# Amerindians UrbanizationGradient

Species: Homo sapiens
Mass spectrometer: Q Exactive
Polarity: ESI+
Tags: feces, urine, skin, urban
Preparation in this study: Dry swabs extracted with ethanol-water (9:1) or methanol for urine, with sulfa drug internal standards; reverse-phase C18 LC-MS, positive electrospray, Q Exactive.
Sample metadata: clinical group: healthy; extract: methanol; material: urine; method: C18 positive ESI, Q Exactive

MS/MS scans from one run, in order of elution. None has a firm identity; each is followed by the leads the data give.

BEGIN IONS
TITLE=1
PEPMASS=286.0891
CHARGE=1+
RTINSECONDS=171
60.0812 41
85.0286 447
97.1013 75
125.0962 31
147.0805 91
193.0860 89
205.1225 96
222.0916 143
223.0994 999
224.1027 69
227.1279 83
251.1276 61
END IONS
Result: Ranked ion formulas (unconfirmed): C16H16NO2S+ 0.75. If right, neutral C16H15NO2S, [M+H]+. If C16H16NO2S+: main product ions: 222.0916 C15H12NO+, 147.0805 C10H11O+, 85.0286 C4H5O2+.

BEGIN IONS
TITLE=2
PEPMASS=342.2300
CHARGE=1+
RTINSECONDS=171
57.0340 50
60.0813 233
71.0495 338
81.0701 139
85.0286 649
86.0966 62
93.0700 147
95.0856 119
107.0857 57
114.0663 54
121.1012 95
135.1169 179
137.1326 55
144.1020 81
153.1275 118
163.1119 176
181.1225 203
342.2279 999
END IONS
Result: Fragments with one fitting formula: 163.1119 C11H15O+, 153.1275 C10H17O+, 137.1326 C10H17+, 135.1169 C10H15+, 121.1012 C9H13+, 114.0663 C4H8N3O+, 107.0857 C8H11+, 95.0856 C7H11+, 93.0700 C7H9+, 86.0966 C5H12N+, 85.0286 C4H5O2+, 81.0701 C6H9+, 71.0495 C4H7O+, 60.0813 C3H10N+, 57.0340 C3H5O+. Possible markers: 85.0286 (the acylcarnitine marker). Ranked ion formulas (unconfirmed): C17H33N3O2P+ 0.09.

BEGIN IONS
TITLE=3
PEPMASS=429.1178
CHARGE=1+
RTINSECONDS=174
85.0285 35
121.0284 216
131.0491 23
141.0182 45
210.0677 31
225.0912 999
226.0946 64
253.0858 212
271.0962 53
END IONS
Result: Ion formula probably C22H21O9+. (p = 0.80).
Peak assignments: 121.0284 C7H5O2+; 141.0182 C6H5O4+; 225.0912 C15H13O2+; 253.0858 C16H13O3+; 271.0962 C16H15O4+

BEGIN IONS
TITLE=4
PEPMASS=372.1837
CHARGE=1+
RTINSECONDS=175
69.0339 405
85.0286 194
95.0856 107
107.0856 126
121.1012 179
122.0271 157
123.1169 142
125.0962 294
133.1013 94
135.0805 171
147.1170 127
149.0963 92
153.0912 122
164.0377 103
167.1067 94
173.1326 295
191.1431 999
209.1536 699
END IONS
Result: C18H30NO5S+; most likely C18H29NO5S as [M+H]+. No structure assigned. (p = 0.89).
Peak assignments: 69.0339 C4H5O+; 85.0286 C4H5O2+; 95.0856 C7H11+; 107.0856 C8H11+; 121.1012 C9H13+; 122.0271 C3H8NO2S+; 123.1169 C9H15+; 125.0962 C8H13O+; 133.1013 C10H13+; 135.0805 C9H11O+; 147.1170 C11H15+; 149.0963 C10H13O+; 153.0912 C9H13O2+; 164.0377 C5H10NO3S+; 167.1067 C10H15O2+; 173.1326 C13H17+; 191.1431 C13H19O+; 209.1536 C13H21O2+

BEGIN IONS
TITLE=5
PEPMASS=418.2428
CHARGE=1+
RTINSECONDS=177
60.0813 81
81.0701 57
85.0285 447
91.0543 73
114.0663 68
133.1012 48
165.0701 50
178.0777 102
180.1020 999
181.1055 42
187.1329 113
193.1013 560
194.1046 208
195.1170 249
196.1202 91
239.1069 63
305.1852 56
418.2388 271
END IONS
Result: Fragments with one fitting formula: 114.0663 C4H8N3O+, 91.0543 C7H7+, 85.0285 C4H5O2+, 81.0701 C6H9+, 60.0813 C3H10N+. Possible markers: 85.0285 (the acylcarnitine marker).

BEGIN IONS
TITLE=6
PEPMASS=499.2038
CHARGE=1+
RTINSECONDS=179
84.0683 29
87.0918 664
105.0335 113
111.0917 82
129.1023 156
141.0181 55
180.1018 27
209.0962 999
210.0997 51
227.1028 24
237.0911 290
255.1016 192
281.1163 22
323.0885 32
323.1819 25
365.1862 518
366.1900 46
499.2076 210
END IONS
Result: Fragments with one fitting formula: 129.1023 C6H13N2O+, 111.0917 C6H11N2+, 87.0918 C4H11N2+.

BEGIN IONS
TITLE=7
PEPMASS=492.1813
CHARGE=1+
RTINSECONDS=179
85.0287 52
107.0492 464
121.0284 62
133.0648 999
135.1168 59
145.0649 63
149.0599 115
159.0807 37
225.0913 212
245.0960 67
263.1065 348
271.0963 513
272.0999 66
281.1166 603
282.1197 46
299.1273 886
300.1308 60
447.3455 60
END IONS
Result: Fragments with one fitting formula: 135.1168 C10H15+, 107.0492 C7H7O+, 85.0287 C4H5O2+. Ranked ion formulas (unconfirmed): C19H30N3O12+ 0.33.

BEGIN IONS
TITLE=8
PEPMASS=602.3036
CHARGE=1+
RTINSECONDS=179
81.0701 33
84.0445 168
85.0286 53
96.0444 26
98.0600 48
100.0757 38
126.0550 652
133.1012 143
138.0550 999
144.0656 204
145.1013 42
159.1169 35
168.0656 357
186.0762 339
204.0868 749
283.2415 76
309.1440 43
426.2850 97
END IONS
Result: Fragments with one fitting formula: 168.0656 C8H10NO3+, 144.0656 C6H10NO3+, 138.0550 C7H8NO2+, 133.1012 C10H13+, 126.0550 C6H8NO2+, 85.0286 C4H5O2+, 84.0445 C4H6NO+. Possible markers: 84.0445 (glutamate or glutamine fragment).

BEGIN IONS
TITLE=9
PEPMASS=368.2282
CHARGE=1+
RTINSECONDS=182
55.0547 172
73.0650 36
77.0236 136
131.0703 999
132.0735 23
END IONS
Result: Ion formula probably C16H34NO8+. This ion alone may not settle the call. (p = 0.62).
Peak assignments: 55.0547 C4H7+; 77.0236 C2H5O3+; 131.0703 C6H11O3+

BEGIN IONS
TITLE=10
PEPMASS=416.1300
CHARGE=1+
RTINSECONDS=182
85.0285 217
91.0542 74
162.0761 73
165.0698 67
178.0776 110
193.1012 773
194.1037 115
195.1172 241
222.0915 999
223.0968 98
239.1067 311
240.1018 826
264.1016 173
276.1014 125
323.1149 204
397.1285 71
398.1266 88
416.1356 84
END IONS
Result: Fragments with one fitting formula: 91.0542 C7H7+, 85.0285 C4H5O2+. Ranked ion formulas (unconfirmed): C19H23NNaO8+ 0.08.

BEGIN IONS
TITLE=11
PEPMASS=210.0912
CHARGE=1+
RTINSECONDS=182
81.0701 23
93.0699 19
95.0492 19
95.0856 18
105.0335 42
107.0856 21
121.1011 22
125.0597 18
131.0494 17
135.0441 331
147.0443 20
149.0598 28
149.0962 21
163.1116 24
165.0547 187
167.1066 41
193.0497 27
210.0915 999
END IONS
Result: Unknown.

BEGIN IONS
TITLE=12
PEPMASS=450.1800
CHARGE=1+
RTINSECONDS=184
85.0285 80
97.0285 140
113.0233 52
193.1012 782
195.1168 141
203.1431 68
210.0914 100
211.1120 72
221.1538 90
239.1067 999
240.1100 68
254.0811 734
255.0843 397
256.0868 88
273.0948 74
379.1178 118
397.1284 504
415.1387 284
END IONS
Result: Fragments with one fitting formula: 113.0233 C5H5O3+, 97.0285 C5H5O2+, 85.0285 C4H5O2+.

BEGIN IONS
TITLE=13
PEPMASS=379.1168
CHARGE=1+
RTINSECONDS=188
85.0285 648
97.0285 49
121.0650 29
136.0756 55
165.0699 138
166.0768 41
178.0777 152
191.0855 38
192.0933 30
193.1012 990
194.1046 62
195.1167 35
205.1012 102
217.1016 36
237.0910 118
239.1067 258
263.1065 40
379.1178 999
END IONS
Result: Ranked ion formulas (unconfirmed): C14H23N2O8S+ 0.84; C17H20ClN4O4+ 0.08. If right, neutral C14H22N2O8S, [M+H]+. If C14H23N2O8S+: peaks explained: 263.1065 C10H19N2O4S+, 239.1067 C8H19N2O4S+, 237.0910 C8H17N2O4S+, 205.1012 C8H17N2O2S+, 193.1012 C7H17N2O2S+, 136.0756 C8H10NO+, 97.0285 C5H5O2+, 85.0285 C4H5O2+.

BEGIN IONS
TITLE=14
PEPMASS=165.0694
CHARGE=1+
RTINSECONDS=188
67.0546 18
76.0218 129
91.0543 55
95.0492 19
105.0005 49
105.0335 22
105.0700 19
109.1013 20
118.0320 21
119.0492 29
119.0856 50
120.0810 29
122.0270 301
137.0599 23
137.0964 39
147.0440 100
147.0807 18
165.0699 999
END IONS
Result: Ion formula probably C13H9+. Possibly formed in the source.

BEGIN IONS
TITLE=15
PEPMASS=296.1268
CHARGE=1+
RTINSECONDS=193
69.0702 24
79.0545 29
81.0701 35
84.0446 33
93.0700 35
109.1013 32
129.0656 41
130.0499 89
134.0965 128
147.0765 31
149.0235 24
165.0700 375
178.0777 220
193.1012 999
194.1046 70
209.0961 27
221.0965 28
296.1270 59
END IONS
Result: Ranked ion formulas (unconfirmed): C10H22N3O5S+ 0.55; C18H18NO3+ 0.26. If right, neutral C10H21N3O5S, [M+H]+. If C10H22N3O5S+: assigned ions: 193.1012 C7H17N2O2S+, 165.0700 C5H13N2O2S+, 134.0965 C9H12N+, 130.0499 C5H8NO3+, 129.0656 C5H9N2O2+.

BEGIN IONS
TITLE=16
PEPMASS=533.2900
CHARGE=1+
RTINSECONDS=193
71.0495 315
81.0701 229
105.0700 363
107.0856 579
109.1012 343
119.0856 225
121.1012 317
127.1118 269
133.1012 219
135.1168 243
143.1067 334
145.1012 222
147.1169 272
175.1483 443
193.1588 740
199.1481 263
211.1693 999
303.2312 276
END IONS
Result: Ranked ion formulas (unconfirmed): C33H41O6+ 0.72. If C33H41O6+: main product ions: 303.2312 C20H31O2+, 211.1693 C13H23O2+, 199.1481 C15H19+, 193.1588 C13H21O+, 175.1483 C13H19+, 147.1169 C11H15+, 145.1012 C11H13+, 143.1067 C8H15O2+, 135.1168 C10H15+, 133.1012 C10H13+, 127.1118 C8H15O+, 121.1012 C9H13+, 119.0856 C9H11+, 109.1012 C8H13+, 107.0856 C8H11+, 105.0700 C8H9+, 81.0701 C6H9+, 71.0495 C4H7O+.

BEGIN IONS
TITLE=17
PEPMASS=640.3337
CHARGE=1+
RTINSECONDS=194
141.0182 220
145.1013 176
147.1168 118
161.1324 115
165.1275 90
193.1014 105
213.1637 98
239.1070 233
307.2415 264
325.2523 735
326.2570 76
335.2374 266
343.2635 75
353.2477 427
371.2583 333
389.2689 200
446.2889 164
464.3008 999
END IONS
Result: C32H50NO12+; most likely C32H49NO12 as [M+H]+. No structure assigned. (p = 0.87).
Peak assignments: 141.0182 C6H5O4+; 145.1013 C11H13+; 147.1168 C11H15+; 161.1324 C12H17+; 165.1275 C11H17O+; 193.1014 C15H13+; 213.1637 C16H21+; 239.1070 C16H15O2+; 307.2415 C23H31+; 325.2523 C23H33O+; 335.2374 C24H31O+; 343.2635 C23H35O2+; 353.2477 C24H33O2+; 371.2583 C24H35O3+; 389.2689 C24H37O4+; 446.2889 C26H40NO5+; 464.3008 C26H42NO6+

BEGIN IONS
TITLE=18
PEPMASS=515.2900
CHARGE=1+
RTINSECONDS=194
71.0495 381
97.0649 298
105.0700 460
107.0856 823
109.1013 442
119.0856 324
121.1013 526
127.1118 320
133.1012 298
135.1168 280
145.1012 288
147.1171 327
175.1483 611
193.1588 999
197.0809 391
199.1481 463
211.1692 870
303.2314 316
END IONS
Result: Fragments with one fitting formula: 147.1171 C11H15+, 145.1012 C11H13+, 135.1168 C10H15+, 133.1012 C10H13+, 127.1118 C8H15O+, 121.1013 C9H13+, 119.0856 C9H11+, 109.1013 C8H13+, 107.0856 C8H11+, 105.0700 C8H9+, 97.0649 C6H9O+, 71.0495 C4H7O+. Ranked ion formulas (unconfirmed): C32H39N2O4+ 0.43.

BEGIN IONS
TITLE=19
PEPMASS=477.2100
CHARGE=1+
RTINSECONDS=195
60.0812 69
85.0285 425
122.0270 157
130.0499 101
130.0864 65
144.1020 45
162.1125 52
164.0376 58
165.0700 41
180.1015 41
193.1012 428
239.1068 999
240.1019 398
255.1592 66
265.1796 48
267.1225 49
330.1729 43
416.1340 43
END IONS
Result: The ion at 239.1068 would be the monomer if this is a proton-bound dimer. Fragments with one fitting formula: 162.1125 C7H16NO3+, 130.0864 C6H12NO2+, 130.0499 C5H8NO3+, 85.0285 C4H5O2+, 60.0812 C3H10N+. Possible markers: 85.0285 (the acylcarnitine marker).

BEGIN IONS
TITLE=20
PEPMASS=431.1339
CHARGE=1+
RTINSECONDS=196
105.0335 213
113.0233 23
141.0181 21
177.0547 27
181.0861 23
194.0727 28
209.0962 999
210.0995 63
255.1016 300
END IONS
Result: [M+H]+ of C22H22O9; a weak lead is Ketoprofen glucuronide, CC(C(=O)OC1OC(C(=O)O)C(O)C(O)C1O)c1cccc(C(=O)c2ccccc2)c1 or something close to it. (p = 0.52).
Peak assignments: 105.0335 C7H5O+; 209.0962 C15H13O+; 255.1016 C16H15O3+
Structure candidates for C22H22O9 [M+H]+, most likely first: Ketoprofen glucuronide, CC(C(=O)OC1OC(C(=O)O)C(O)C(O)C1O)c1cccc(C(=O)c2ccccc2)c1 40%; CC(C(=O)OC1C(O)OC(C(=O)O)C(O)C1O)c1cccc(C(=O)c2ccccc2)c1 7%; CC(C(=O)OC1C(C(=O)O)OC(O)C(O)C1O)c1cccc(C(=O)c2ccccc2)c1 3%; CC(C(=O)OC1C(O)C(O)OC(C(=O)O)C1O)c1cccc(C(=O)c2ccccc2)c1 3%; other 47%

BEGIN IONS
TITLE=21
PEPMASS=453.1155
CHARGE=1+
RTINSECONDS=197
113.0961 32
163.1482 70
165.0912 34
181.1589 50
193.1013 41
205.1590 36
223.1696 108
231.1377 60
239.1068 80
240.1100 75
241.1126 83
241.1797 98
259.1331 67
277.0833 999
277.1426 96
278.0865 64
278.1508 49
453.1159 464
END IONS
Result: Ion formula probably C22H22NaO9+. (p = 0.78).
Peak assignments: 193.1013 C15H13+; 231.1377 C15H19O2+; 239.1068 C16H15O2+; 259.1331 C16H19O3+; 277.0833 C16H14NaO3+; 453.1159 C22H22NaO9+ (precursor)

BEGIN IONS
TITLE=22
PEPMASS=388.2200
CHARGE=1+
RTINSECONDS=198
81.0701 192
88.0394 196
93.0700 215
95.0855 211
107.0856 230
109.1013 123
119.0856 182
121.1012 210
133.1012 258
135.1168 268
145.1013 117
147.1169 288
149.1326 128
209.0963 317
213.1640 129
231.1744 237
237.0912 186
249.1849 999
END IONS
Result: Fragments with one fitting formula: 149.1326 C11H17+, 147.1169 C11H15+, 145.1013 C11H13+, 135.1168 C10H15+, 133.1012 C10H13+, 121.1012 C9H13+, 119.0856 C9H11+, 109.1013 C8H13+, 107.0856 C8H11+, 95.0855 C7H11+, 93.0700 C7H9+, 88.0394 C3H6NO2+, 81.0701 C6H9+.

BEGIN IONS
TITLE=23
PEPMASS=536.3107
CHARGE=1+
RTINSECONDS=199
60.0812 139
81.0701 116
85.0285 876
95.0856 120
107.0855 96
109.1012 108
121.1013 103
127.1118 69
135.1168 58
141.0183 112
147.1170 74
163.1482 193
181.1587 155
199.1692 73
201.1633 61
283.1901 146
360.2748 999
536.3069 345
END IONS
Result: Fragments with one fitting formula: 163.1482 C12H19+, 147.1170 C11H15+, 135.1168 C10H15+, 127.1118 C8H15O+, 121.1013 C9H13+, 109.1012 C8H13+, 107.0855 C8H11+, 95.0856 C7H11+, 85.0285 C4H5O2+, 81.0701 C6H9+, 60.0812 C3H10N+. Possible markers: 85.0285 (the acylcarnitine marker).

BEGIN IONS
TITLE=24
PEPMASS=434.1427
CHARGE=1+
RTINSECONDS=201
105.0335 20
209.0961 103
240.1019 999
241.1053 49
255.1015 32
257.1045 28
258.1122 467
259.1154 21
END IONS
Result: [M+H]+ of C21H23NO9; a weak lead is Cc1c(CO)cccc1Nc1ccccc1C(=O)OC1OC(C(=O)O)C(O)C(O)C1O or something close to it. (p = 0.51).
Peak assignments: 209.0961 C15H13O+; 240.1019 C15H14NO2+; 258.1122 C15H16NO3+
Structure candidates for C21H23NO9 [M+H]+, most likely first: Cc1c(CO)cccc1Nc1ccccc1C(=O)OC1OC(C(=O)O)C(O)C(O)C1O 51%; other 49%

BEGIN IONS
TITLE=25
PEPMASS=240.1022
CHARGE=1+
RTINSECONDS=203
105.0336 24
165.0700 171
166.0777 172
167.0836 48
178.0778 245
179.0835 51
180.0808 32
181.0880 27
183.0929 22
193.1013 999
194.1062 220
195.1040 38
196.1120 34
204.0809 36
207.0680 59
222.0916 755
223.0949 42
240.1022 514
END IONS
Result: Ion formula C15H14NO2+; adduct and structure open. (p = 0.99).
Peak assignments: 165.0700 C13H9+; 166.0777 C13H10+•; 178.0778 C14H10+•; 222.0916 C15H12NO+; 240.1022 C15H14NO2+ (precursor)
